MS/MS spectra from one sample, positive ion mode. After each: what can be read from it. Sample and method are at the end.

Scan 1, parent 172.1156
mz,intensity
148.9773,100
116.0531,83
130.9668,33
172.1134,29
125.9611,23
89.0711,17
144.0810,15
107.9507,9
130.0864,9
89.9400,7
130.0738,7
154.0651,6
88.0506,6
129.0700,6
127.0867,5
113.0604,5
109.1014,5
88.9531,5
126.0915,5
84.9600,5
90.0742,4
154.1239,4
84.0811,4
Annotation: Ion formula C9H18NS+; adduct and structure open. This scan alone may not settle the call. It comes off at 3.2 min.

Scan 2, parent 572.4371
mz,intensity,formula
89.0599,100,C4H9O2+
133.0861,65,C6H13O3+
177.1124,20,C8H17O4+
85.1014,18,C6H13+
119.0858,10,C9H11+
415.2553,9,C18H39O10+
555.4113,7,C28H59O10+ loss of NH3
87.0442,6,C4H7O2+
117.0910,5,C6H13O2+
221.1379,5,C10H21O5+
141.1641,4,
131.0705,3,
447.3467,3,
83.0857,3,
327.2016,3,
273.2423,2,
Annotation: [M+NH4]+ of C28H58O10; a weak lead is CCCCCCCCCCOCCOCCOCCOCCOCCOCCOCCOCCOCCO or something close to it. Likely class: Organooxygen compounds. (p = 0.51). It comes off at 5.1 min.
Candidates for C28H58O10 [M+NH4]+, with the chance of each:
  CCCCCCCCCCOCCOCCOCCOCCOCCOCCOCCOCCOCCO, p=0.51
  CC(C)CCCCCCCOCCOCCOCCOCCOCCOCCOCCOCCOCCO, p=0.04
  not listed, p=0.45

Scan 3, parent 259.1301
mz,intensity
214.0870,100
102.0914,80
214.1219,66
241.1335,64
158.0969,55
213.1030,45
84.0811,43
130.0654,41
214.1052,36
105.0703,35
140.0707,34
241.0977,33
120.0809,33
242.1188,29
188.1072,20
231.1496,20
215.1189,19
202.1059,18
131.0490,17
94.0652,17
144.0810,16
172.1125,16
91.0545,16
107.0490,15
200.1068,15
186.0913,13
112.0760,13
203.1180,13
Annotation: Small ions: 120.0809 C8H10N+, 112.0760 C6H10NO+, 105.0703 C8H9+, 102.0914 C5H12NO+, 94.0652 C6H8N+, 91.0545 C7H7+, 84.0811 C5H10N+. Commonly read as 120.0809 (phenylalanine immonium), 91.0545 (benzyl or tropylium), 84.0811 (lysine or pipecolate immonium), though other structures fit. It comes off at 3.0 min.

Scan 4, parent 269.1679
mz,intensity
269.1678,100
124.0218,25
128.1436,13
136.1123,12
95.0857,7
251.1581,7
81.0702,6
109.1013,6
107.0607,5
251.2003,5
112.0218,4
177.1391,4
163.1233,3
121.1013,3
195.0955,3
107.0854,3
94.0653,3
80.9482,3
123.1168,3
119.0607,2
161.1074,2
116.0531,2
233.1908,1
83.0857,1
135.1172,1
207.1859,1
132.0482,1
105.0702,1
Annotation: Mass differences fit H2O to 251.1581. Ranked ion formulas (unconfirmed): C14H25N2OS+ 0.85. If right, neutral C14H24N2OS, [M+H]+. Assuming C14H25N2OS+: main product ions: 251.1581 C14H23N2S+, 207.1859 C13H23N2+, 195.0955 C10H15N2S+, 177.1391 C11H17N2+, 163.1233 C10H15N2+, 161.1074 C10H13N2+, 136.1123 C9H14N+, 135.1172 C10H15+, 132.0482 C5H10NOS+, 128.1436 C8H18N+, 124.0218 C6H6NS+, 123.1168 C9H15+, 121.1013 C9H13+, 119.0607 C7H7N2+, 116.0531 C5H10NS+, 112.0218 C5H6NS+, 109.1013 C8H13+, 107.0854 C8H11+, 107.0607 C6H7N2+, 105.0702 C8H9+, 95.0857 C7H11+, 94.0653 C6H8N+, 83.0857 C6H11+, 81.0702 C6H9+. It comes off at 4.2 min.

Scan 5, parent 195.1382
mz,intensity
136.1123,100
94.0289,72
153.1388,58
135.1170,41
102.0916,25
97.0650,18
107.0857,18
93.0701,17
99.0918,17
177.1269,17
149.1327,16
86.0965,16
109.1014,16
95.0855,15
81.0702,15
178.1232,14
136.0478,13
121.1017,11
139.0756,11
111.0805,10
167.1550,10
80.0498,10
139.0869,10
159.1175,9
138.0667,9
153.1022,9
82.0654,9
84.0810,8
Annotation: Mass differences fit H2O to 177.1269, CH2O2 to 149.1327, C4H8 to 139.0756, C2H4O2 to 135.1170. Small ions: 153.1388 C9H17N2+, 149.1327 C11H17+, 139.0869 C7H11N2O+, 136.1123 C9H14N+, 135.1170 C10H15+, 121.1017 C9H13+, 109.1014 C8H13+, 107.0857 C8H11+, 97.0650 C6H9O+, 95.0855 C7H11+, 93.0701 C7H9+, 86.0965 C5H12N+, 81.0702 C6H9+. Commonly read as 86.0965 (leucine or isoleucine immonium), though other structures fit. It comes off at 2.8 min.

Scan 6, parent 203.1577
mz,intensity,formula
130.1593,100,C8H20N+ loss of C2H3NS
172.1163,19,C9H18NS+ loss of CH5N
116.0527,19,C5H10NS+ loss of C5H13N
203.1575,12,precursor
111.9689,3,
147.1165,3,
161.0958,3,
200.2486,3,
129.9794,3,
Annotation: [M+H]+ of C10H22N2S; best candidate, uncertain: 1,1-dibutyl-3-methylthiourea, CCCCN(CCCC)C(=S)NC. Likely class: Thioureas. (p = 0.55). It comes off at 4.3 min.
Candidates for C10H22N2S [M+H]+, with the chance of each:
  1,1-dibutyl-3-methylthiourea, CCCCN(CCCC)C(=S)NC, p=0.55
  not listed, p=0.45

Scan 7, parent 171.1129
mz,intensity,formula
154.1228,100,
126.0915,49,C7H12NO+ loss of CH3NO
171.1130,43,precursor
84.0810,32,C5H10N+ loss of C3H5NO2
102.0915,25,C5H12NO+ loss of C3H3NO
154.0867,23,C8H12NO2+ loss of NH3
143.1181,21,C7H15N2O+ loss of CO
86.0966,18,C5H12N+ loss of C3H3NO2
89.0711,15,C3H9N2O+ loss of C5H6O
112.0758,15,C6H10NO+ loss of C2H5NO
125.0710,12,C6H9N2O+ loss of C2H6O
141.1024,10,C7H13N2O+ loss of CH2O
85.0650,9,C5H9O+ loss of C3H6N2O
100.0757,9,C5H10NO+ loss of C3H5NO
100.1122,8,C6H14N+ loss of C2HNO2
129.1025,7,C6H13N2O+ loss of C2H2O
153.1019,6,C8H13N2O+ loss of H2O
126.0553,6,C6H8NO2+ loss of C2H7N
98.0967,6,C6H12N+ loss of C2H3NO2
140.0708,5,C7H10NO2+ loss of CH5N
83.0494,5,C5H7O+ loss of C3H8N2O
98.0601,5,C5H8NO+ loss of C3H7NO
128.0705,4,C6H10NO2+ loss of C2H5N
114.0552,4,C5H8NO2+ loss of C3H7N
97.0649,4,
114.0916,4,
147.9690,4,
88.9527,4,
Annotation: Ion formula C8H15N2O2+; adduct and structure open. (p = 0.99). It comes off at 0.8 min.

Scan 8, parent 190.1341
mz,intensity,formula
190.1342,100,precursor
107.0493,18,
134.0966,11,C9H12N+ loss of C2H4N2
120.0809,9,C8H10N+ loss of C3H6N2
145.0760,3,C9H9N2+ loss of C2H7N
123.0918,3,C7H11N2+ loss of C4H5N
108.0810,3,C7H10N+ loss of C4H6N2
133.0636,2,C7H7N3+•
95.0605,2,C5H7N2+ loss of C6H9N
134.0715,2,C7H8N3+ loss of C4H8
172.0747,2,
162.1033,2,C9H12N3+ loss of C2H4
173.0700,2,
93.0449,2,C5H5N2+ loss of C6H11N
175.0745,2,
109.0761,1,C6H9N2+ loss of C5H7N
123.0556,1,
148.0760,1,
84.0447,1,
173.1074,1,C11H13N2+ loss of NH3
163.0866,1,
162.0915,1,
172.0885,1,
121.0765,1,C7H9N2+ loss of C4H7N
94.0653,1,C6H8N+ loss of C5H8N2
148.0873,1,C8H10N3+ loss of C3H6
96.0445,1,
117.0701,1,
Annotation: Ion formula C11H16N3+; adduct and structure open. (p = 0.94). It comes off at 1.8 min.

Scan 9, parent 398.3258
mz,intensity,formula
121.0650,100,C8H9O+
89.0599,80,
272.1574,54,
122.0684,46,
165.0916,42,C10H13O2+
133.0862,38,
85.1014,36,C6H13+
271.1545,34,
166.0948,27,
119.0858,25,C9H11+
133.0652,17,C9H9O+
90.0632,16,
120.0892,15,
210.1209,15,
93.0701,12,C7H9+
86.1046,12,
227.1278,12,C12H19O4+
209.1174,11,C12H17O3+
398.3266,11,precursor
134.0685,10,
292.2356,9,
147.0806,5,C10H11O+
135.0805,5,C9H11O+
134.0897,5,
139.0754,5,C8H11O2+
94.0734,5,
107.0857,4,C8H11+
177.1128,3,
Annotation: Ion C23H44NO4+, likely [M+NH4]+ of C23H40O4; structure open. Likely class: Phenol ethers. (p = 0.85). It comes off at 5.6 min.

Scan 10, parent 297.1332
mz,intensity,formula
133.0650,100,C9H9O+
279.2318,14,
95.0857,12,C7H11+
107.0493,11,C7H7O+
81.0702,11,C6H9+
109.1014,9,C8H13+
149.0601,7,C9H9O2+
261.2218,6,
232.9289,6,
107.0857,5,C8H11+
223.0968,5,C12H15O4+ loss of C3H6O2
123.1169,5,C9H15+
250.9388,5,
121.1015,4,C9H13+
135.1170,4,C10H15+
105.0701,3,
93.0701,3,
243.2109,3,
147.1173,3,
163.1121,3,
83.0859,3,
97.1014,2,
133.1005,2,
Annotation: Ion C15H21O6+, likely [M+H]+ of C15H20O6; structure open. (p = 0.73). It comes off at 4.4 min.

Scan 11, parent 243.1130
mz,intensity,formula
94.0289,100,C5H4NO+
91.0544,51,C7H7+
150.0917,20,C9H12NO+ loss of C5H3NO
152.0946,13,C8H12N2O+•
137.0713,12,C7H9N2O+
105.0702,12,C8H9+
84.0810,8,C5H10N+
184.1124,6,C13H14N+ loss of CHNO2
228.1269,5,
198.1281,5,
133.0647,4,
111.0554,3,
226.1231,3,
215.1545,3,
94.0651,3,
95.0854,3,
112.0757,3,
151.0869,2,
161.1331,2,
109.1012,2,
Annotation: Ion C14H15N2O2+, likely [M+H]+ of C14H14N2O2; structure open. (p = 0.76). It comes off at 3.5 min.

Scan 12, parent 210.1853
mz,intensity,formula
154.1229,100,C9H16NO+ loss of C4H8
98.0602,61,C5H8NO+
210.1855,60,precursor
168.0772,7,
150.0663,3,
Annotation: Ion C13H24NO+, likely [M+H]+ of C13H23NO; structure open. (p = 0.76). It comes off at 4.7 min.

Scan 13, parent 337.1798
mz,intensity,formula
133.0649,100,C9H9O+
187.1120,11,C13H15O+
337.1790,9,precursor
95.0857,7,C7H11+
109.1013,6,C8H13+
81.0702,5,C6H9+
119.0859,4,C9H11+
159.1173,4,C12H15+
319.2260,4,
105.0700,2,
107.0858,2,
320.0810,2,
123.1166,2,
103.0547,2,
135.1169,2,
Annotation: Ion formula probably C22H25O3+. (p = 0.69). It comes off at 5.1 min.

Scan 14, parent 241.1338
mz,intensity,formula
241.1344,100,precursor
163.0870,37,C9H11N2O+ loss of C6H6
135.0917,6,C8H11N2+
224.1436,4,
86.0968,3,C5H12N+
143.0262,3,
129.1025,2,
205.1231,2,
91.0545,2,C7H7+
81.0702,2,C6H9+
150.0796,2,
95.0857,1,
223.0816,1,
137.1070,1,
223.1704,1,
199.1237,1,
182.1547,1,
144.0812,1,
147.0557,1,
139.0314,1,
213.1026,1,
119.0853,1,
182.0970,1,
224.1081,1,
187.1480,1,
171.1136,1,
196.1135,1,
84.0811,1,
Annotation: Ion C15H17N2O+, likely [M+H]+ of C15H16N2O; structure open. (p = 0.72). It comes off at 3.1 min.

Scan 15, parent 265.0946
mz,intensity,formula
265.0956,100,precursor
163.1120,8,
135.0807,7,C9H11O+
107.0856,4,C8H11+
93.0704,3,C7H9+
166.1227,3,
109.1016,3,
103.1232,3,
94.0652,3,C6H8N+
86.0968,3,
247.1462,3,
95.0858,3,C7H11+
152.0707,3,C8H10NO2+
81.0701,2,C6H9+
145.1013,2,C11H13+
119.0856,2,C9H11+
219.1486,2,
85.0653,2,C5H9O+
172.0737,2,C9H11NNaO+ loss of C5H3NO
211.1489,2,
178.0875,2,C10H12NO2+ loss of C4H2NNa
Annotation: Ion C14H14N2NaO2+, likely [M+Na]+ of C14H14N2O2; structure open. Another ion of the same compound would help confirm this. (p = 0.71). It comes off at 3.5 min.

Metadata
Species: Homo sapiens
Instrument: Q Exactive
Extract: methanol-water (1:1)
Method: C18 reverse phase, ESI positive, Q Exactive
Material: tooth powder
Clinical group: no disease reported
Dataset: phase2 1000 teeth
